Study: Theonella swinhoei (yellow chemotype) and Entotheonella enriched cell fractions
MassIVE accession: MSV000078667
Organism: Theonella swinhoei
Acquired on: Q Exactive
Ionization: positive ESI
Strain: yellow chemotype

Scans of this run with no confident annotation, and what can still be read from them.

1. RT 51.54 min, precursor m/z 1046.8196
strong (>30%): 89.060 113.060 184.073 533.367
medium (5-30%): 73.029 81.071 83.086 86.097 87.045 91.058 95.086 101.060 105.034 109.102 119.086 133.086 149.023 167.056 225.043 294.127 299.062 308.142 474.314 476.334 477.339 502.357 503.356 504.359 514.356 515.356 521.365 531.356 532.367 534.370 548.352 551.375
Fragments with one fitting formula: 89.060 C4H9O2+, 87.045 C4H7O2+, 86.097 C5H12N+, 83.086 C6H11+, 81.071 C6H9+, 73.029 C3H5O2+. Possible markers: 89.060 (polyethylene glycol unit). No confident formula. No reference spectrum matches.

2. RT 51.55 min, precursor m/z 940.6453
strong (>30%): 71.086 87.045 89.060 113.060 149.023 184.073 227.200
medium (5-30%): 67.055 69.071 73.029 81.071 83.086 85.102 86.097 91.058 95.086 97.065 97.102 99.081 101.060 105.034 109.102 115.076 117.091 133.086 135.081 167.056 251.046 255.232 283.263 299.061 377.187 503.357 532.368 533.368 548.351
Fragments with one fitting formula: 97.102 C7H13+, 89.060 C4H9O2+, 87.045 C4H7O2+, 86.097 C5H12N+, 85.102 C6H13+, 83.086 C6H11+, 81.071 C6H9+, 73.029 C3H5O2+, 71.086 C5H11+, 69.071 C5H9+, 67.055 C5H7+. Possible markers: 89.060 (polyethylene glycol unit). No confident formula. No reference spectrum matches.

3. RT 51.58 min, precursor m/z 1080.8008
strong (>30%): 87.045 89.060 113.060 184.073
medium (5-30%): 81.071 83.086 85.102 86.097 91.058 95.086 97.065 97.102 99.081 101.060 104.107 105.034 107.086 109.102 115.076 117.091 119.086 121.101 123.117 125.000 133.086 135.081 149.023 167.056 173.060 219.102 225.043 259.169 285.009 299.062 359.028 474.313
Fragments with one fitting formula: 104.107 C5H14NO+, 97.102 C7H13+, 89.060 C4H9O2+, 87.045 C4H7O2+, 86.097 C5H12N+, 85.102 C6H13+, 83.086 C6H11+, 81.071 C6H9+. Possible markers: 89.060 (polyethylene glycol unit). No confident formula. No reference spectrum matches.

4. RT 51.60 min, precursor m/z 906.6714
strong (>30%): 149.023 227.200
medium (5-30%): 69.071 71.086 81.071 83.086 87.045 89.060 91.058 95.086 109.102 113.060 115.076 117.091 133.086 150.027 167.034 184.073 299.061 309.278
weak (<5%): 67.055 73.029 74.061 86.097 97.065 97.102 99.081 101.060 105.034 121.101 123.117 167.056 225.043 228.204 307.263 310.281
Fragments with one fitting formula: 89.060 C4H9O2+, 87.045 C4H7O2+, 83.086 C6H11+, 81.071 C6H9+, 71.086 C5H11+, 69.071 C5H9+. Possible markers: 89.060 (polyethylene glycol unit). No confident formula. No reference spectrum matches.

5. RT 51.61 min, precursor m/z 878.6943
strong (>30%): 227.200 [C14H27O2+] 309.279 [C20H37O2+]
medium (5-30%): 228.204 310.282
weak (<5%): 67.055 69.071 81.070 83.086 89.060 95.086 [C7H11+] 97.102 109.102
C48H96NO12+; most likely C48H92O12 as [M+NH4]+. No structure assigned.
Candidates for C48H92O12 [M+NH4]+, with the chance of each: CCCCCCCCC=CCCCCCCCC(=O)OCCOCCOCCOCCOCCOCCOCCOCCOCCOC(=O)CCCCCCCCCCC (in silico): 21%; none of these: 79%

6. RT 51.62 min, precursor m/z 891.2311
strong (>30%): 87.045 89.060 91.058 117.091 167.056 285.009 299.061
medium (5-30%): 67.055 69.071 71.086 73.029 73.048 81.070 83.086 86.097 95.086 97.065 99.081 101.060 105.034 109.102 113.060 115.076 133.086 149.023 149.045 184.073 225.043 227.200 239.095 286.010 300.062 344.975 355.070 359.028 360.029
Fragments with one fitting formula: 89.060 C4H9O2+, 87.045 C4H7O2+, 86.097 C5H12N+, 83.086 C6H11+, 81.070 C6H9+, 73.029 C3H5O2+, 71.086 C5H11+, 69.071 C5H9+, 67.055 C5H7+. Possible markers: 89.060 (polyethylene glycol unit). No confident formula. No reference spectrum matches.

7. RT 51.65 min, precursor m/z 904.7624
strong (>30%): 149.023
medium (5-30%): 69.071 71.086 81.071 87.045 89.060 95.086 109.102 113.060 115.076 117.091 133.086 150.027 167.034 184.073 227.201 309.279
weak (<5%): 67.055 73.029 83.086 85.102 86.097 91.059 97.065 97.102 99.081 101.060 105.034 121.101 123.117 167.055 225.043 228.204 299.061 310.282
Fragments with one fitting formula: 89.060 C4H9O2+, 87.045 C4H7O2+, 81.071 C6H9+, 71.086 C5H11+, 69.071 C5H9+. Possible markers: 89.060 (polyethylene glycol unit). No confident formula. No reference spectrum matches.

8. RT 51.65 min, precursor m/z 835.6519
strong (>30%): 227.200 [C14H27O2+] 283.263 [C18H35O2+]
medium (5-30%): 59.050 [C3H7O+] 149.023 228.204 255.232 [C16H31O2+] 284.266
weak (<5%): 69.071 71.086 [C5H11+] 81.071 83.086 85.102 87.045 89.060 95.086 [C7H11+] 109.102 115.076 117.091 184.073 256.234 340.357
Ion formula probably C46H91O12+. This ion alone may not settle the call.

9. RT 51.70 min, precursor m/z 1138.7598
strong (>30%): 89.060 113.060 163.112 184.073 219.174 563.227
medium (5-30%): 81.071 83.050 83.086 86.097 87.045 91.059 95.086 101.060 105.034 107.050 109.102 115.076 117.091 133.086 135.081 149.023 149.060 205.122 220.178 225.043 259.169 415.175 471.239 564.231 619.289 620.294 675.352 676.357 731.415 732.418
Fragments with one fitting formula: 89.060 C4H9O2+, 87.045 C4H7O2+, 86.097 C5H12N+, 83.086 C6H11+, 81.071 C6H9+. Possible markers: 89.060 (polyethylene glycol unit). No confident formula. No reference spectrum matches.

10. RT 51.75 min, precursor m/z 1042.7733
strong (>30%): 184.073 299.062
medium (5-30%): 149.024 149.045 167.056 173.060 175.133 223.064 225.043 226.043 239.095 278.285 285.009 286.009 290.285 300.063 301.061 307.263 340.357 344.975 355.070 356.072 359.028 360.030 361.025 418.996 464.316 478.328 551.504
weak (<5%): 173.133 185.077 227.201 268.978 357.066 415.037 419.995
Likely siloxane background ion.

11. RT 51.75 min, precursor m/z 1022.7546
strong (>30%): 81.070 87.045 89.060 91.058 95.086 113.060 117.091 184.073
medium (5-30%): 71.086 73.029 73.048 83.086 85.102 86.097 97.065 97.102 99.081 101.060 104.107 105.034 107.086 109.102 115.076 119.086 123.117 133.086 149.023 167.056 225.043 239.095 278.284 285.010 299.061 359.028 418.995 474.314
Fragments with one fitting formula: 104.107 C5H14NO+, 97.102 C7H13+, 89.060 C4H9O2+, 87.045 C4H7O2+, 86.097 C5H12N+, 85.102 C6H13+, 83.086 C6H11+, 81.070 C6H9+, 73.029 C3H5O2+, 71.086 C5H11+. Possible markers: 89.060 (polyethylene glycol unit). No confident formula. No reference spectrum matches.

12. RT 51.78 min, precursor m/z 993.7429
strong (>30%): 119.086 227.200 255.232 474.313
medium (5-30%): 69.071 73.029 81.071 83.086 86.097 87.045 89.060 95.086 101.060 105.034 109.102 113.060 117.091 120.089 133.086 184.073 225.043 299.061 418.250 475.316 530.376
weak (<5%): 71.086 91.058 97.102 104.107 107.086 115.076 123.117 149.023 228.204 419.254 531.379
Fragments with one fitting formula: 89.060 C4H9O2+, 87.045 C4H7O2+, 86.097 C5H12N+, 83.086 C6H11+, 81.071 C6H9+, 73.029 C3H5O2+, 69.071 C5H9+. Possible markers: 89.060 (polyethylene glycol unit). No confident formula. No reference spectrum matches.

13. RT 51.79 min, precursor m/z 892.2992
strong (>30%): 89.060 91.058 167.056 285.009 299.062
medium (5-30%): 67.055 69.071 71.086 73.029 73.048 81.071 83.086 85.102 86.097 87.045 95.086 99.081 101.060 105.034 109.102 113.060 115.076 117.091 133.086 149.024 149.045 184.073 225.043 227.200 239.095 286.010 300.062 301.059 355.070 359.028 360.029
Fragments with one fitting formula: 89.060 C4H9O2+, 87.045 C4H7O2+, 86.097 C5H12N+, 85.102 C6H13+, 83.086 C6H11+, 81.071 C6H9+, 73.029 C3H5O2+, 71.086 C5H11+, 69.071 C5H9+, 67.055 C5H7+. Possible markers: 89.060 (polyethylene glycol unit). No confident formula. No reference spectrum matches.

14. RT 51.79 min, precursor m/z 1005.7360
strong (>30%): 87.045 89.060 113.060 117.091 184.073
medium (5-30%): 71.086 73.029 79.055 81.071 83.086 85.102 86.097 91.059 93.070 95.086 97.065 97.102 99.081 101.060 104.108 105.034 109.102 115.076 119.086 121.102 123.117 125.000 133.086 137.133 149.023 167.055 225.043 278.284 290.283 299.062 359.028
Fragments with one fitting formula: 104.108 C5H14NO+, 97.102 C7H13+, 89.060 C4H9O2+, 87.045 C4H7O2+, 86.097 C5H12N+, 85.102 C6H13+, 83.086 C6H11+, 81.071 C6H9+, 79.055 C6H7+, 73.029 C3H5O2+, 71.086 C5H11+. Possible markers: 89.060 (polyethylene glycol unit). No confident formula. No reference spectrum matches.

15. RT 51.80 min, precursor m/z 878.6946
strong (>30%): 227.200 [C14H27O2+] 309.279 [C20H37O2+]
medium (5-30%): 81.070 [C6H9+] 87.045 [C4H7O2+] 89.060 95.086 [C7H11+] 117.091 [C6H13O2+] 228.204 310.282
weak (<5%): 67.055 69.071 [C5H9+] 71.086 83.086 [C6H11+] 86.097 91.058 97.102 99.081 109.102 [C8H13+] 113.060 [C6H9O2+] 115.076 133.086 149.023 184.074 255.232 283.263 [C18H35O2+]
C48H96NO12+; most likely C48H92O12 as [M+NH4]+. No structure assigned.
Candidates for C48H92O12 [M+NH4]+, with the chance of each: CCCCCCCCC=CCCCCCCCC(=O)OCCOCCOCCOCCOCCOCCOCCOCCOCCOC(=O)CCCCCCCCCCC (in silico): 21%; none of these: 79%

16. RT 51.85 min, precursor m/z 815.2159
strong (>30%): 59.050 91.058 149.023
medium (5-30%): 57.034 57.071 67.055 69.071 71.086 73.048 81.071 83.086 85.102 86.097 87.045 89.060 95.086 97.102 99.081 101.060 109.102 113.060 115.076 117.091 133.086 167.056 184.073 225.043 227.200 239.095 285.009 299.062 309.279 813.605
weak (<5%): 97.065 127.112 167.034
Fragments with one fitting formula: 97.102 C7H13+, 89.060 C4H9O2+, 87.045 C4H7O2+, 86.097 C5H12N+, 85.102 C6H13+, 83.086 C6H11+, 81.071 C6H9+, 71.086 C5H11+, 69.071 C5H9+, 67.055 C5H7+, 59.050 C3H7O+, 57.071 C4H9+, 57.034 C3H5O+. Possible markers: 89.060 (polyethylene glycol unit). No confident formula. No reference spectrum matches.
